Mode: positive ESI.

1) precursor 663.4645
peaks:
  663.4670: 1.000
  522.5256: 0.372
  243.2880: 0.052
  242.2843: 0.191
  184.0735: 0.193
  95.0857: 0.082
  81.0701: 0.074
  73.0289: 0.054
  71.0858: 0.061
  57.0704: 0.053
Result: By mass alone: 95.0857 C7H11+, 81.0701 C6H9+, 73.0289 C3H5O2+, 71.0858 C5H11+, 57.0704 C4H9+. Retention 5.5 min.

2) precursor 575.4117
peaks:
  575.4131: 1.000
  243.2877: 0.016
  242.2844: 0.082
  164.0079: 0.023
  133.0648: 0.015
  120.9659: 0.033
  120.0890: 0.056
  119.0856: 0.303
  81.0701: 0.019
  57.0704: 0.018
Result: Ion C29H60NaO9+, likely [M+Na]+ of C29H60O9; structure open. This ion alone may not settle the call. Retention 5.5 min.
Fragment ions: 57.0704 = C4H9+ | 81.0701 = C6H9+ | 119.0856 = C9H11+ | 133.0648 = C9H9O+ | 575.4131 = C29H60NaO9+ (precursor)

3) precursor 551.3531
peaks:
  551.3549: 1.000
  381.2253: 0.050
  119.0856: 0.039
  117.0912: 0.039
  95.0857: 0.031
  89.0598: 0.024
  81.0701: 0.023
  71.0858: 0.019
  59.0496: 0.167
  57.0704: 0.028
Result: Ion formula probably C29H52NaO8+. This scan alone may not settle the call. Retention 5.5 min.
Fragment ions: 57.0704 = C4H9+ | 59.0496 = C3H7O+ | 71.0858 = C5H11+ | 81.0701 = C6H9+ | 95.0857 = C7H11+ | 117.0912 = C6H13O2+ | 119.0856 = C9H11+ | 551.3549 = C29H52NaO8+ (precursor)
Structure candidates for C29H52O8 [M+Na]+, most likely first: CCCCCCC(C)(C)c1ccc(OCCOCCOCCOCCOCCOCCOCCO)cc1 0.19 | CCCCCCCCCc1ccc(OCCOCCOCCOCCOCCOCCOCCO)cc1 0.03 | something else 0.78

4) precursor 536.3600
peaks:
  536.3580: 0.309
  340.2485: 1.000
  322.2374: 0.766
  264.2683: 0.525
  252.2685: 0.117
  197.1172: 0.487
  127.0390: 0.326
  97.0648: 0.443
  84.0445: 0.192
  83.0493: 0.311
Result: Ion formula probably C30H50NO7+. Retention 5.6 min.
Fragment ions: 83.0493 = C5H7O+ | 84.0445 = C4H6NO+ | 97.0648 = C6H9O+ | 127.0390 = C6H7O3+ | 197.1172 = C11H17O3+ | 252.2685 = C17H34N+ | 264.2683 = C18H34N+ | 322.2374 = C19H32NO3+ | 340.2485 = C19H34NO4+ | 536.3580 = C30H50NO7+ (precursor)

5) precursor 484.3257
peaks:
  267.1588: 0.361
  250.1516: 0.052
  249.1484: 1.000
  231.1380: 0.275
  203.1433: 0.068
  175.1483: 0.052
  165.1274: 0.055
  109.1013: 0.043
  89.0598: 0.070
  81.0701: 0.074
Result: Ion formula probably C26H46NO7+. Retention 5.6 min.
Fragment ions: 81.0701 = C6H9+ | 109.1013 = C8H13+ | 165.1274 = C11H17O+ | 175.1483 = C13H19+ | 203.1433 = C14H19O+ | 231.1380 = C15H19O2+ | 249.1484 = C15H21O3+ | 267.1588 = C15H23O4+

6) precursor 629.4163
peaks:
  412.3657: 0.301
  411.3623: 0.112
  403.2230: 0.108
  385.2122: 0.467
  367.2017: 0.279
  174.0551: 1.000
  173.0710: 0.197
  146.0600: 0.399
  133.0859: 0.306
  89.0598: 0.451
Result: Ion formula probably C36H57N2O7+. Retention 5.6 min.
Fragment ions: 146.0600 = C9H8NO+ | 173.0710 = C10H9N2O+ | 174.0551 = C10H8NO2+ | 367.2017 = C22H27N2O3+ | 385.2122 = C22H29N2O4+ | 403.2230 = C22H31N2O5+ | 411.3623 = C29H47O+

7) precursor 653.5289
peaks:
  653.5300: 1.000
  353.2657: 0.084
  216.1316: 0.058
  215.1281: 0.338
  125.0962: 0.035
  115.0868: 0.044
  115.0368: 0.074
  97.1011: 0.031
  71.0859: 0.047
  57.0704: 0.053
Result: By mass alone: 125.0962 C8H13O+, 115.0868 C5H11N2O+, 97.1011 C7H13+, 71.0859 C5H11+, 57.0704 C4H9+. Retention 5.7 min.

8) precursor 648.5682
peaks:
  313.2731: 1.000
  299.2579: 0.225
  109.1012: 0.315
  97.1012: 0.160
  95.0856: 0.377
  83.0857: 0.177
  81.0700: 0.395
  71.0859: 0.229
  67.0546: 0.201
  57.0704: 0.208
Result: By mass alone: 109.1012 C8H13+, 97.1012 C7H13+, 95.0856 C7H11+, 83.0857 C6H11+, 81.0700 C6H9+, 71.0859 C5H11+, 67.0546 C5H7+, 57.0704 C4H9+. Ranked ion formulas (unconfirmed): C39H74N3O4+ (score 0.09, explains 100%). Retention 5.7 min.

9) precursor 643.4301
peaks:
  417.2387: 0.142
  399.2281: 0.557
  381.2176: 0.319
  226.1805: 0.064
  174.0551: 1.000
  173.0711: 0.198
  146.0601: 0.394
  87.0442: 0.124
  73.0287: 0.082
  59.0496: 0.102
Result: Ion formula probably C37H59N2O7+. Retention 5.7 min.
Fragment ions: 59.0496 = C3H7O+ | 73.0287 = C3H5O2+ | 87.0442 = C4H7O2+ | 146.0601 = C9H8NO+ | 173.0711 = C10H9N2O+ | 174.0551 = C10H8NO2+ | 226.1805 = C13H24NO2+ | 381.2176 = C23H29N2O3+ | 399.2281 = C23H31N2O4+ | 417.2387 = C23H33N2O5+

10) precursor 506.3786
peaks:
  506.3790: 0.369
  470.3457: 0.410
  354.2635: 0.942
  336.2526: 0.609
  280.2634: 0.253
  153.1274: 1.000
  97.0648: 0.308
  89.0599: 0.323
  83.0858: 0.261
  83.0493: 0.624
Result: By mass alone: 89.0599 C4H9O2+, 83.0858 C6H11+, 83.0493 C5H7O+. Retention 5.8 min.

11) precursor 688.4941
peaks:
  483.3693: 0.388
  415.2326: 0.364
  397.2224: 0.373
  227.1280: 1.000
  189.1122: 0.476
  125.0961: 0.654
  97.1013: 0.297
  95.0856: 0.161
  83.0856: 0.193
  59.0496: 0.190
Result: Ion formula probably C37H70NO10+. Retention 5.9 min.
Fragment ions: 59.0496 = C3H7O+ | 83.0856 = C6H11+ | 95.0856 = C7H11+ | 97.1013 = C7H13+ | 125.0961 = C8H13O+ | 189.1122 = C9H17O4+ | 227.1280 = C12H19O4+ | 415.2326 = C21H35O8+ | 483.3693 = C28H51O6+

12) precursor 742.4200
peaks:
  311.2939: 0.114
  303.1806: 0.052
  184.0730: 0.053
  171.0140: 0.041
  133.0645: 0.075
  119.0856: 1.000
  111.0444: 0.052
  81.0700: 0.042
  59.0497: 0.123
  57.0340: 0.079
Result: By mass alone: 119.0856 C9H11+, 111.0444 C6H7O2+, 59.0497 C3H7O+, 57.0340 C3H5O+. Retention 6.0 min.

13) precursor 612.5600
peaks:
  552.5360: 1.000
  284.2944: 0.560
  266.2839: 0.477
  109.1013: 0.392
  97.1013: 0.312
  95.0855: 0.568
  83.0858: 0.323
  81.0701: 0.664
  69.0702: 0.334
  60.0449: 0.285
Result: By mass alone: 109.1013 C8H13+, 97.1013 C7H13+, 95.0855 C7H11+, 83.0858 C6H11+, 81.0701 C6H9+, 69.0702 C5H9+, 60.0449 C2H6NO+. Retention 6.0 min.

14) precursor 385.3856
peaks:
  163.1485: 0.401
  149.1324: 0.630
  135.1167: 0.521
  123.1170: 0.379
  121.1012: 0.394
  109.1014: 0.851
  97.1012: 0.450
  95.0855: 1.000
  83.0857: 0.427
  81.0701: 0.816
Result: Ion formula probably C28H49+. Retention 6.0 min.
Fragment ions: 81.0701 = C6H9+ | 83.0857 = C6H11+ | 95.0855 = C7H11+ | 97.1012 = C7H13+ | 109.1014 = C8H13+ | 121.1012 = C9H13+ | 123.1170 = C9H15+ | 135.1167 = C10H15+ | 149.1324 = C11H17+ | 163.1485 = C12H19+
Structure candidates, most likely first: Campestanol, CC(C)C(C)CCC(C)C1CCC2C3CCC4CC(O)CCC4(C)C3CCC12C as [M+H-H2O]+ 0.19 | CC(CCCC(C)(C)C)C1CCC2C3CCC4CC(O)CCC4(C)C3CCC12C as [M+H-H2O]+ 0.07 | CC(C)CCCC(C)C1CCC2C3CCC4(C)C=CCCC4(C)C3CCC12C as [M+H]+ 0.03 | something else 0.71

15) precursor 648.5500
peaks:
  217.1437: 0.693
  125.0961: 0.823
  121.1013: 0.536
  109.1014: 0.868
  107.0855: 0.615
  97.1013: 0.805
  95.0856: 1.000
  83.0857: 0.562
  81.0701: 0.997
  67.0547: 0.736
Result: By mass alone: 121.1013 C9H13+, 109.1014 C8H13+, 107.0855 C8H11+, 97.1013 C7H13+, 95.0856 C7H11+, 83.0857 C6H11+, 81.0701 C6H9+, 67.0547 C5H7+. Retention 6.1 min.

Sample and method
Sample origin: Homo sapiens
Acquired on: Q Exactive
Preparation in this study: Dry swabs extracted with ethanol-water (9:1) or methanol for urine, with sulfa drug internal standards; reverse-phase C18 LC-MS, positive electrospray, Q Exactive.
Material: feces
Clinical group: healthy
Extract: ethanol-water (9:1)
Method: C18 positive ESI, Q Exactive
Study: Amerindians UrbanizationGradient
